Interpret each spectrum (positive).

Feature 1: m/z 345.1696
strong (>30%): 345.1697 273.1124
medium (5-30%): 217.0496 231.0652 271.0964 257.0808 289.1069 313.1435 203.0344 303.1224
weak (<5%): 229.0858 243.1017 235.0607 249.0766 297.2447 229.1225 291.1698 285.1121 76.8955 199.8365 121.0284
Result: Neutral losses: CH4O to 313.1435, C3H6 to 303.1224, C4H8 to 289.1069. C20H25O5+; most likely C20H24O5 as [M+H]+. No structure assigned. Estimated probability 0.76. Elutes at 9.7 min.

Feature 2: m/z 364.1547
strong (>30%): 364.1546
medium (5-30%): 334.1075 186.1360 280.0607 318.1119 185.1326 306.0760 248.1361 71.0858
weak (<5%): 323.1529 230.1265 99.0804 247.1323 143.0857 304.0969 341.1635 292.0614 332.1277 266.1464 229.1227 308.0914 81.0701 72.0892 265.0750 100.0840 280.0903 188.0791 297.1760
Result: Neutral losses: CH4O to 332.1277, C2H6O to 318.1119, C4H8 to 308.0914. Small ions: 143.0857 C11H11+, 99.0804 C6H11O+, 81.0701 C6H9+, 71.0858 C5H11+. No formula scored well. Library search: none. Elutes at 9.7 min.

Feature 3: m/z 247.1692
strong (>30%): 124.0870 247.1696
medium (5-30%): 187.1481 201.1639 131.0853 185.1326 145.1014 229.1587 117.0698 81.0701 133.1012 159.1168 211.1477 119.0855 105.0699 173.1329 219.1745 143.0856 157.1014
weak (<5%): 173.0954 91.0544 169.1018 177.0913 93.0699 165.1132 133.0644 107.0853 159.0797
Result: Neutral losses: H2O to 229.1587, CH2O2 to 201.1639, C2H4O2 to 187.1481. Fragments: 201.1639 C15H21+, 187.1481 C14H19+. Composition C16H23O2+; not identified further. Elutes at 9.8 min.

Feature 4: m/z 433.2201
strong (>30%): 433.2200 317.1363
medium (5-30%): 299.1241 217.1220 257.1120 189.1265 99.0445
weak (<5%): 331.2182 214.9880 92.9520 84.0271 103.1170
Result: Best ion formula, uncertain: C22H34NaO7+. Estimated probability 0.89. Elutes at 9.9 min.

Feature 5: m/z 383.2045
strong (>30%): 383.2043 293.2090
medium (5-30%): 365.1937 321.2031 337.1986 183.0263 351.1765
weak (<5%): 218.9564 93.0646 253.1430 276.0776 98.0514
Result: Neutral losses: H2O to 365.1937, CH2O2 to 337.1986. [M+Na]+ of C18H32O7; a weak lead is CCCCCCCCCCC(C(=O)O)C(O)(CCC(=O)OC)C(=O)O or something close to it. Likely class: Carboxylic acids and derivatives. Estimated probability 0.59. Elutes at 9.9 min.
Candidates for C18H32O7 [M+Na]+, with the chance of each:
- CCCCCCCCCCC(C(=O)O)C(O)(CCC(=O)OC)C(=O)O (28%)
- 2-(6-ethoxycarbonylundecan-6-yl)-2-hydroxybutanedioic acid, CCCCCC(CCCCC)(C(=O)OCC)C(O)(CC(=O)O)C(=O)O (6%)
- 3,5-diethyl-4-hydroxyundecane-2,3,4-tricarboxylic acid, CCCCCCC(CC)(C(=O)O)C(O)(C(=O)O)C(CC)(CC)C(=O)O (3%)
- something else (63%)

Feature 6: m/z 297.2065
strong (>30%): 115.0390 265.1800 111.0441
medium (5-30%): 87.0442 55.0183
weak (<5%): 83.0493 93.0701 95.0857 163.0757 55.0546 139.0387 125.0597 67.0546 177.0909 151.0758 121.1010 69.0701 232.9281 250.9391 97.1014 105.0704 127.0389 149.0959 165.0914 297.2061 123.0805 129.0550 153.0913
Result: Neutral losses: CH4O to 265.1800. Fragment formulas: 265.1800 C16H25O3+, 115.0390 C5H7O3+, 111.0441 C6H7O2+, 87.0442 C4H7O2+, 83.0493 C5H7O+, 55.0183 C3H3O+. Best ion formula, uncertain: C17H29O4+. Estimated probability 0.89. Elutes at 9.9 min.

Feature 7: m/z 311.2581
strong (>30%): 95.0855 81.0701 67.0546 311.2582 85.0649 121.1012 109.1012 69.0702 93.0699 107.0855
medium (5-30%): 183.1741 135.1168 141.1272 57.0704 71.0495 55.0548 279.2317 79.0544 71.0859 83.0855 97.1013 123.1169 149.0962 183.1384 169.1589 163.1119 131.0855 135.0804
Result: Neutral losses: CH4O to 279.2317. Peaks explained: 121.1012 C9H13+, 109.1012 C8H13+, 95.0855 C7H11+, 85.0649 C5H9O+, 81.0701 C6H9+, 67.0546 C5H7+. Probably FA 18:2;O methyl ester, C19H34O3, as [M+H]+. Estimated probability 0.73. Elutes at 10.2 min.

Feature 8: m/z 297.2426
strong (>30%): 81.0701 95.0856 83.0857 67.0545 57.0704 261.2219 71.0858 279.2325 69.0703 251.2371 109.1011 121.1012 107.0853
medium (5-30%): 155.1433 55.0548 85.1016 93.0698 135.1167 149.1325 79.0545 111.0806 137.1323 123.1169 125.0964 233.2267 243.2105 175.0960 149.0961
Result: Neutral losses: H2O to 279.2325, 2 H2O to 261.2219, CH2O2 to 251.2371, CH2O2 + H2O to 233.2267. Fragment formulas: 95.0856 C7H11+, 83.0857 C6H11+, 81.0701 C6H9+, 67.0545 C5H7+. A weak lead: FA 18:1;O2, C18H34O4, [M+H-H2O]+. Estimated probability 0.53. Elutes at 10.2 min.

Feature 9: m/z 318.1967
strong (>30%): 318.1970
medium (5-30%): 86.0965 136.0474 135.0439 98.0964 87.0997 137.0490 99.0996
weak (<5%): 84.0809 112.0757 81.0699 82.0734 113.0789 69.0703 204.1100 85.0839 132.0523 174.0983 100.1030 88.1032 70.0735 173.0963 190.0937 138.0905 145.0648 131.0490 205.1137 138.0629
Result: Small ions: 112.0757 C6H10NO+, 98.0964 C6H12N+, 86.0965 C5H12N+, 84.0809 C5H10N+, 81.0699 C6H9+, 69.0703 C5H9+. Commonly read as 86.0965 (leucine or isoleucine immonium), though other structures fit. No formula scored well. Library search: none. Elutes at 10.6 min.

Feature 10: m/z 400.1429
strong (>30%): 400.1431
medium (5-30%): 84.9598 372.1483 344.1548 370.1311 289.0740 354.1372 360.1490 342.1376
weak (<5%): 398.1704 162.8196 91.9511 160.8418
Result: Neutral losses: CO to 372.1483, CH2O to 370.1311, CH2O2 to 354.1372. No formula scored well. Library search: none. Elutes at 10.7 min.

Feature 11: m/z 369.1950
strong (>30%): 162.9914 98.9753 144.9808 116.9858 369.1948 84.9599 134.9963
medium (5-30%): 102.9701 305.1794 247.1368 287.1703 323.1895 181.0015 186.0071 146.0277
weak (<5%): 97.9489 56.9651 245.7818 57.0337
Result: Probably not a sample metabolite as such: calcium adduct ion, CaC18H33O5+. Estimated probability 0.63. Elutes at 10.7 min.

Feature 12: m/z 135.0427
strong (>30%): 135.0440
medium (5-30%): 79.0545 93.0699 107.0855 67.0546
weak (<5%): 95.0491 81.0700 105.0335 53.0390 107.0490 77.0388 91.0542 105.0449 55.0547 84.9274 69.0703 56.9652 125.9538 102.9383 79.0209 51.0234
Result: Small ions: 107.0490 C7H7O+, 105.0449 C6H5N2+, 95.0491 C6H7O+, 91.0542 C7H7+, 79.0545 C6H7+, 77.0388 C6H5+, 67.0546 C5H7+, 53.0390 C4H5+. No formula scored well. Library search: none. Elutes at 10.7 min.

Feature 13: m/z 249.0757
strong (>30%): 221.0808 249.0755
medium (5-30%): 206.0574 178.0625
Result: Neutral losses: CO to 221.0808. C13H13O5+; most likely C13H12O5 as [M+H]+. No structure assigned. Estimated probability 0.90. Elutes at 10.9 min.
Candidates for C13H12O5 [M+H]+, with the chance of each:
- 3-(2,4,5-trimethoxyphenyl)cyclobut-3-ene-1,2-dione, COc1cc(OC)c(-c2cc(=O)c2=O)cc1OC (11%)
- 4,7-dimethoxy-3-methyl-2-oxochromene-5-carbaldehyde, COc1cc(C=O)c2c(OC)c(C)c(=O)oc2c1 (5%)
- 3-formyloxy-5-[(3Z)-penta-1,3-dien-3-yl]oxybenzoic acid, C=CC(=CC)Oc1cc(OC=O)cc(C(=O)O)c1 (4%)
- something else (80%)

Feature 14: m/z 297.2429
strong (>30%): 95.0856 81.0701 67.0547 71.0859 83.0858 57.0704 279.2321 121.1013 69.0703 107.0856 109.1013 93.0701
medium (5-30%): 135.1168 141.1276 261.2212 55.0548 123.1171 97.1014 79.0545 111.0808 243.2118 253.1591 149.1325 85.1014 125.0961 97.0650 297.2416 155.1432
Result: Neutral losses: H2O to 279.2321, 2 H2O to 261.2212, 3 H2O to 243.2118. Fragments: 95.0856 C7H11+, 81.0701 C6H9+. A weak lead: FA 18:1;O2, C18H34O4, [M+H-H2O]+. Estimated probability 0.53. Elutes at 11.1 min.

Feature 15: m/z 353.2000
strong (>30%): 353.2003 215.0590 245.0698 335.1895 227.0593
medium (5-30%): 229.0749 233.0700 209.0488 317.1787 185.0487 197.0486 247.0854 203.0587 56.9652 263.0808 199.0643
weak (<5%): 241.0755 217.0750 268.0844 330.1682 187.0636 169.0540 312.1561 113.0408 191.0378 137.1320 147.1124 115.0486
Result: Neutral losses: H2O to 335.1895, 2 H2O to 317.1787. No formula scored well. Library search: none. Elutes at 11.2 min.

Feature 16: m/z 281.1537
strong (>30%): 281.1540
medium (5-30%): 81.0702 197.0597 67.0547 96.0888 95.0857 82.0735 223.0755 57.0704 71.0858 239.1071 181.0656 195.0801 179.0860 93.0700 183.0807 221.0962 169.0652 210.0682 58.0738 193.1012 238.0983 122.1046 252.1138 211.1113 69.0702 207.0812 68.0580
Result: Neutral losses: C3H6 to 239.1071. Best ion formula, uncertain: C19H21O2+. Estimated probability 0.84. Elutes at 11.2 min.
Candidates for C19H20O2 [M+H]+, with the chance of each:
- 4-O-Methylhonokiol, C=CCc1ccc(O)c(-c2ccc(OC)c(CC=C)c2)c1 (27%)
- 2-(2-methoxy-5-prop-2-enylphenyl)-4-prop-2-enylphenol, C=CCc1ccc(O)c(-c2cc(CC=C)ccc2OC)c1 (4%)
- 4-(4-methoxy-3-prop-2-enylphenyl)-2-prop-2-enylphenol, C=CCc1cc(-c2ccc(OC)c(CC=C)c2)ccc1O (4%)
- something else (65%)

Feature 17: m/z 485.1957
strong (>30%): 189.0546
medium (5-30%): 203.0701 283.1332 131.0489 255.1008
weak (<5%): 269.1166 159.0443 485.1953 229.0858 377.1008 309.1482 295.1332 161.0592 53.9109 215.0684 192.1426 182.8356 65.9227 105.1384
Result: Fragment formulas: 203.0701 C12H11O3+, 189.0546 C11H9O3+. C30H29O6+; most likely C30H28O6 as [M+H]+. No structure assigned. Likely class: Coumarins and derivatives. Estimated probability 0.73. Elutes at 13.4 min.
Candidates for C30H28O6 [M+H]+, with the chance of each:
- Thamnosin, COc1cc2oc(=O)ccc2cc1C=CC1(C)CCC(C)=CC1c1cc2ccc(=O)oc2cc1OC (7%)
- C=C(C)C1C(c2c(OC)ccc3ccc(=O)oc23)C=C(C)CC1c1c(OC)ccc2ccc(=O)oc12 (4%)
- COc1ccc2ccc(=O)oc2c1C=CC1(C)CCC(C)=CC1c1c(OC)ccc2ccc(=O)oc12 (4%)
- something else (85%)

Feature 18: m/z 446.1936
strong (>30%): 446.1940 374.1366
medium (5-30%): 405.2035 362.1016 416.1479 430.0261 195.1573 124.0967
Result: Assigned ions: 416.1479 C23H23NNaO5+, 374.1366 C21H21NNaO4+. Best ion formula, uncertain: C25H29NNaO5+. Estimated probability 0.66. Elutes at 13.4 min.

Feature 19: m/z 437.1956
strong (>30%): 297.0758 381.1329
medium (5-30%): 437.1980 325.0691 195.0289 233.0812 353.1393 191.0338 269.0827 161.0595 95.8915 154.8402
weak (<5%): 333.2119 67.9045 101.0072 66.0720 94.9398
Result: Neutral losses: C4H8 to 381.1329. Assigned ions: 381.1329 C22H21O6+, 353.1393 C21H21O5+, 297.0758 C17H13O5+, 233.0812 C13H13O4+, 195.0289 C9H7O5+, 191.0338 C10H7O4+. Best ion formula, uncertain: C26H29O6+. Estimated probability 0.67. Elutes at 13.6 min.
Candidates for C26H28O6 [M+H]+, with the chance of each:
- COc1ccc(-c2cc(=O)c3c(O)c(CC=C(C)C)c(O)cc3o2)c(CC=C(C)C)c1O (18%)
- something else (82%)

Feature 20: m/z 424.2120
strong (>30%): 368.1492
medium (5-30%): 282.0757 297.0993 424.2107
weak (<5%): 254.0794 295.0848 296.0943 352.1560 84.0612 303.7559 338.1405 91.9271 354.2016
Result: Neutral losses: C4H8 to 368.1492. Fragments: 368.1492 C21H22NO5+, 282.0757 C16H12NO4+. C25H30NO5+; most likely C25H29NO5 as [M+H]+. No structure assigned. Estimated probability 0.72. Elutes at 14.0 min.

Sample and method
MS platform: Q Exactive
Preparation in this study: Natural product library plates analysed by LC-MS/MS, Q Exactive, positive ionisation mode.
Method: Q Exactive, positive mode
Material: natural product library plate
Project: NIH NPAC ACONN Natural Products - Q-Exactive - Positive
